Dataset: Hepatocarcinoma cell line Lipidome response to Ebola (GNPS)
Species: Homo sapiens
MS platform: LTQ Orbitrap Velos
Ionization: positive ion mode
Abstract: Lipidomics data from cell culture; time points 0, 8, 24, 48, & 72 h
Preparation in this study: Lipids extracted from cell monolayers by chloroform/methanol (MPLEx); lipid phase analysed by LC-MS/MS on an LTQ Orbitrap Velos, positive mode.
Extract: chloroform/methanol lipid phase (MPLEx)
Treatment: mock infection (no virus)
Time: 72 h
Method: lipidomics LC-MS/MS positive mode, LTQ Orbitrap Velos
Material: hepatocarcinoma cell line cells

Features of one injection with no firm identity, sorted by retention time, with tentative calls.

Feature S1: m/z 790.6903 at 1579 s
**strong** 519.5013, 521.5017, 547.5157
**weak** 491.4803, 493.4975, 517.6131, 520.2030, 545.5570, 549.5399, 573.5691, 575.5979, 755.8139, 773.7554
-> Tentative composition C49H92NO6+. A better scan would help confirm this. Confidence 0.78.
Peak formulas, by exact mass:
491.4803 C33H63O2+
493.4975 C33H65O2+

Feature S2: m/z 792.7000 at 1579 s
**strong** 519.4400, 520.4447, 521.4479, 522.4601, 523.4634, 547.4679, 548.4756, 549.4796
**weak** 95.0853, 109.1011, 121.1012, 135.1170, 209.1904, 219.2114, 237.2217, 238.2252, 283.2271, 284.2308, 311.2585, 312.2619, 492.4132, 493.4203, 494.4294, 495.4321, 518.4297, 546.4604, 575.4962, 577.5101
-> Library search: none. Formula: undetermined. Low-mass fragments fit 135.1170 C10H15+, 121.1012 C9H13+, 109.1011 C8H13+, 95.0853 C7H11+.

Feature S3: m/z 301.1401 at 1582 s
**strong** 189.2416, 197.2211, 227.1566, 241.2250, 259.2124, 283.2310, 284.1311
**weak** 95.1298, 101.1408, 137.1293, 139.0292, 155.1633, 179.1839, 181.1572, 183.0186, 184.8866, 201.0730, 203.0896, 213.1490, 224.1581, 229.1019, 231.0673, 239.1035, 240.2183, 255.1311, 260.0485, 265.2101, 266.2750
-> Tentative composition C16H22NaO4+. Some main peaks are unassigned, so the spectrum may be mixed.
